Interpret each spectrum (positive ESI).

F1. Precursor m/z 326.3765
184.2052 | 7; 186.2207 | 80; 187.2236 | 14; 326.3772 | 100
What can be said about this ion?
Best ion formula, uncertain: C22H48N+. A better scan would help confirm this. RT 10.9 min.

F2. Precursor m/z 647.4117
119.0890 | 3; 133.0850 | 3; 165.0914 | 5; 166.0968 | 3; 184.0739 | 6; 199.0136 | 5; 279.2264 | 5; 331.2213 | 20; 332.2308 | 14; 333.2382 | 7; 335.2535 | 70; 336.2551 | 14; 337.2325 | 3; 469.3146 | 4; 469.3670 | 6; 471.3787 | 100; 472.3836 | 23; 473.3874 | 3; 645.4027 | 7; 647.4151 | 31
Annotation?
Best ion formula, uncertain: C35H60NaO9+. A better scan would help confirm this. RT 7.9 min.

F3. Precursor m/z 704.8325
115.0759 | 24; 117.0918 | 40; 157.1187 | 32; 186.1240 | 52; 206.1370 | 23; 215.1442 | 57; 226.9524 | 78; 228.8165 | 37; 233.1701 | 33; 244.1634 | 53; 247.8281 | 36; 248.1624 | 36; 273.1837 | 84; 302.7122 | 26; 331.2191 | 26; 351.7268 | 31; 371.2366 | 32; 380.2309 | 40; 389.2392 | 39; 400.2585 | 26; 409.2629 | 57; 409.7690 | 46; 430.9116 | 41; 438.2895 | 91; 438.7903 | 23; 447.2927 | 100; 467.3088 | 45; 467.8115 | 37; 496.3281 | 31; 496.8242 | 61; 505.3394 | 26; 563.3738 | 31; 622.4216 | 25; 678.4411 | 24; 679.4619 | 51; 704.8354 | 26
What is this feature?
Low-mass fragments fit 117.0918 C6H13O2+, 115.0759 C6H11O2+. RT 13.0 min.

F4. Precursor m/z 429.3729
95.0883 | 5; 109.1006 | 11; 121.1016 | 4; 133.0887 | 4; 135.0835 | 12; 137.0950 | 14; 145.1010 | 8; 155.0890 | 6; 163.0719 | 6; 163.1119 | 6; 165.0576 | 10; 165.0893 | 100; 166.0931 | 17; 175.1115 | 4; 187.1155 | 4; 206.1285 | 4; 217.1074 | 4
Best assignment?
Best ion formula, uncertain: C29H49O2+. A better scan would help confirm this. Some main peaks are unassigned, so the spectrum may be mixed. RT 7.5 min.

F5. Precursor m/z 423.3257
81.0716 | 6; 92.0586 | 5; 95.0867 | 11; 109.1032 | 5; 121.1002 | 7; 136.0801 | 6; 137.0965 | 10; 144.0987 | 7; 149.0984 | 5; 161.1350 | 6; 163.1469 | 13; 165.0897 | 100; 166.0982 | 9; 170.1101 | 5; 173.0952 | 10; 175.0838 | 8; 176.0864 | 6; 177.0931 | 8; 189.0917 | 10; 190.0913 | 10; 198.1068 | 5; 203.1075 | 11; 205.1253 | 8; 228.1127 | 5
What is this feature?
Ion formula C29H43O2+; adduct and structure open. A better scan would help confirm this. RT 9.8 min.

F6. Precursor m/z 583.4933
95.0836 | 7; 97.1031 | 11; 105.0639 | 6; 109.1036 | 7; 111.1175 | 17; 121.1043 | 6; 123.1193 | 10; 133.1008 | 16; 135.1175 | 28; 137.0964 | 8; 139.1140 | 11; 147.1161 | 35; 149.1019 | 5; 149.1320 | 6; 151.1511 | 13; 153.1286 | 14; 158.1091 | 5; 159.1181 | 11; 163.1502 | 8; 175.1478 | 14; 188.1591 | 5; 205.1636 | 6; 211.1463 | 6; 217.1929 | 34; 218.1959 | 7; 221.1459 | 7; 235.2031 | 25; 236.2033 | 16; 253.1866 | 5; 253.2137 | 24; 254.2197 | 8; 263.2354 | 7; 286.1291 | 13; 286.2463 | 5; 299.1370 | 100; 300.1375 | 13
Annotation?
Low-mass fragments fit 149.1320 C11H17+, 147.1161 C11H15+, 137.0964 C9H13O+, 135.1175 C10H15+, 133.1008 C10H13+, 111.1175 C8H15+. RT 9.4 min.

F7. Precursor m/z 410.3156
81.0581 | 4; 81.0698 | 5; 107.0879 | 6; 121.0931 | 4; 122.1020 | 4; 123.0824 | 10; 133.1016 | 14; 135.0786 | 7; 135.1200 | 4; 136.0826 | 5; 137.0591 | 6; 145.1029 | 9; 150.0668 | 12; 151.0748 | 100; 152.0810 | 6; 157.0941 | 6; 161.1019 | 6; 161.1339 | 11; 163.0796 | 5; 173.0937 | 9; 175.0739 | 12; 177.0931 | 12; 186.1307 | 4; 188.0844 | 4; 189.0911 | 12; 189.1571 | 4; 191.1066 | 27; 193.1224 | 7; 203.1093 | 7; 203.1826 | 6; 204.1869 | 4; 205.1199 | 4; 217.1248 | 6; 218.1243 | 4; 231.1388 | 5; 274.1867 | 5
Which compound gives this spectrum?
Low-mass fragments fit 133.1016 C10H13+, 81.0698 C6H9+. RT 9.6 min.

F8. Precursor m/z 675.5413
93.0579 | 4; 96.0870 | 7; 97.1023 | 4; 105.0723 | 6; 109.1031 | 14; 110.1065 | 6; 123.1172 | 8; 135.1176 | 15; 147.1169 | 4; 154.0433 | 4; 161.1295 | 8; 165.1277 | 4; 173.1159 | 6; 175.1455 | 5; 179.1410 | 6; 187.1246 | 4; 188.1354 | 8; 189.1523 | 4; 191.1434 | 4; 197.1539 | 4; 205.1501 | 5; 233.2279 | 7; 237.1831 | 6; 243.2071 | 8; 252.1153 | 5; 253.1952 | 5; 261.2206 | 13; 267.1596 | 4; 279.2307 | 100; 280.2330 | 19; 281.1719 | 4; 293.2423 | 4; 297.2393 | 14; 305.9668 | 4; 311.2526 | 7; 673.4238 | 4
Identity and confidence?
A weak lead: PE-Cer 35:1;O2, C37H75N2O6P, [M+H]+. A better scan would help confirm this. Confidence 0.69. RT 7.5 min.
Peaks:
  123.1172: C9H15+
  135.1176: C10H15+
  161.1295: C7H17N2O2+
  197.1539: C12H21O2+
  243.2071: C13H27N2O2+
  253.1952: C19H25+
  261.2206: C18H29O+
  279.2307: C18H31O2+

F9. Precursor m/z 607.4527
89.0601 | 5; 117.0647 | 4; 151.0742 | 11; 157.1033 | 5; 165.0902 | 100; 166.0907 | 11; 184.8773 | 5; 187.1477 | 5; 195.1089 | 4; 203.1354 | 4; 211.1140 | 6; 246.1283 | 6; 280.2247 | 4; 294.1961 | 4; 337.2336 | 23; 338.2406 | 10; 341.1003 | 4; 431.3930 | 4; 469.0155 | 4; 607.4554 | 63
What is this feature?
Best ion formula, uncertain: C34H64NaO7+. A better scan would help confirm this. Confidence 0.78. RT 7.6 min.
Peaks:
  165.0902: C10H13O2+
  187.1477: C14H19+
  337.2336: C18H34NaO4+
  607.4554: C34H64NaO7+ precursor

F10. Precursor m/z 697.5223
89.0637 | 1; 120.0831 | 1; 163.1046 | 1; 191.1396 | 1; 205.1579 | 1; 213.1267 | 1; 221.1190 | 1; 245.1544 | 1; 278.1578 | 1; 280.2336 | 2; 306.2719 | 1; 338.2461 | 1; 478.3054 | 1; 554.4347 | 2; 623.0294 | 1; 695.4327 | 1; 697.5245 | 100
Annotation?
Best ion formula, uncertain: C37H75N2NaO6P+. Another ion of the same compound would help confirm this. RT 7.5 min.

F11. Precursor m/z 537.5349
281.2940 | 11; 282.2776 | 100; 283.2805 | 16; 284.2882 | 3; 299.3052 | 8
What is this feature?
Ion formula C34H69N2O2+; adduct and structure open. A better scan would help confirm this. RT 10.3 min.

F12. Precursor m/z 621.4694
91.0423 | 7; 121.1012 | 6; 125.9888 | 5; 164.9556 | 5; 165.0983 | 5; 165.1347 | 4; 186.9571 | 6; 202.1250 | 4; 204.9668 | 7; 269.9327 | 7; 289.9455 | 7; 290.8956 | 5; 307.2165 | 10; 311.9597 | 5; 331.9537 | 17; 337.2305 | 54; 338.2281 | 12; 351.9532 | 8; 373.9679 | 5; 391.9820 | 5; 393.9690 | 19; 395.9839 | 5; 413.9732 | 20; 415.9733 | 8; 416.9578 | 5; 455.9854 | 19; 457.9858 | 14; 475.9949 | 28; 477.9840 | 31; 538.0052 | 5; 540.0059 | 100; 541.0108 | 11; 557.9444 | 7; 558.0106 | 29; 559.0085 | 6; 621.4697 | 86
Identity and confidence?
Best ion formula, uncertain: C35H66NaO7+. A better scan would help confirm this. Some main peaks are unassigned, so the spectrum may be mixed. RT 8.4 min.

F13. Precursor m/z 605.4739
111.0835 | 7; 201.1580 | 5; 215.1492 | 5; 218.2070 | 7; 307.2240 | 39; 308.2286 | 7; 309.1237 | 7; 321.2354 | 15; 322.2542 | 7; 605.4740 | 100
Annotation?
Best ion formula, uncertain: C35H66NaO6+. A better scan would help confirm this. RT 9.4 min.

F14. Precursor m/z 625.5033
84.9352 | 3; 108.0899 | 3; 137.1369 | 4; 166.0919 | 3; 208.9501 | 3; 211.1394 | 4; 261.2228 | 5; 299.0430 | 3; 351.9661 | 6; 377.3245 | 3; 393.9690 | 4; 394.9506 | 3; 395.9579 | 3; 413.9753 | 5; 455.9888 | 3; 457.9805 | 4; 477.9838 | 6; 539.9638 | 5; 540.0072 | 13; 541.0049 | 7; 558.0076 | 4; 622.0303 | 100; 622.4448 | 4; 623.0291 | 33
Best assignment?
Best ion formula, uncertain: C37H69O7+. Another ion of the same compound would help confirm this. Some main peaks are unassigned, so the spectrum may be mixed. RT 8.8 min.

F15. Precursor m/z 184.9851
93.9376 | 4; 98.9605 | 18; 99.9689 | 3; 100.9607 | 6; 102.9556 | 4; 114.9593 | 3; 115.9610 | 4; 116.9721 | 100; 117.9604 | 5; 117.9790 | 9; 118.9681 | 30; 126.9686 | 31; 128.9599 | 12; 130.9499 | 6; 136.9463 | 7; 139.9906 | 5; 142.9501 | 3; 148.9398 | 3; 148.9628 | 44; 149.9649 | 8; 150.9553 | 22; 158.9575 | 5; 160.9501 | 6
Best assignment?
Reads as inorganic or metal-containing ion. Confidence 0.80. RT 13.6 min.

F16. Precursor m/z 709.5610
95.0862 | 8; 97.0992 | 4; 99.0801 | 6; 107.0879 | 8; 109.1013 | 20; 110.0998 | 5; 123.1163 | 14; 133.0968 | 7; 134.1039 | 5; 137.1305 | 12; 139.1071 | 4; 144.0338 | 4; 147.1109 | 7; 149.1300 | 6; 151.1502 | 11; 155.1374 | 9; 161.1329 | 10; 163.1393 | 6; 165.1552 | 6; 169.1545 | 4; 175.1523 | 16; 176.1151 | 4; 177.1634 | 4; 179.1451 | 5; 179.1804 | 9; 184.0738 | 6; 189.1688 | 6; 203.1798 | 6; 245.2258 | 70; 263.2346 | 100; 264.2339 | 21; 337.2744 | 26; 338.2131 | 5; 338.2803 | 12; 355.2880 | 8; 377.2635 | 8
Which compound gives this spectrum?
Best ion formula, uncertain: C42H77O8+. Another ion of the same compound would help confirm this. RT 7.8 min.

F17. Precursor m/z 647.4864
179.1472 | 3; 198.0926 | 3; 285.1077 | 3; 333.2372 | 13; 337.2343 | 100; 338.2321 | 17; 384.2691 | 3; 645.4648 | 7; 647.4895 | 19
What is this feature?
Best ion formula, uncertain: C37H68NaO7+. Another ion of the same compound would help confirm this. Confidence 0.70. RT 8.7 min.
Peaks:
  337.2343: C18H34NaO4+
  647.4895: C37H68NaO7+ precursor

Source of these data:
Organism: Mus musculus
Acquired on: maXis
Preparation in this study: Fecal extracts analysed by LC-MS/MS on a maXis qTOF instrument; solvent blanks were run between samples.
Time: 24 hours
Treatment: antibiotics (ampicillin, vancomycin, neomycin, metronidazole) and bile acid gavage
Method: maXis qTOF, LC-MS/MS
Material: feces
Dataset: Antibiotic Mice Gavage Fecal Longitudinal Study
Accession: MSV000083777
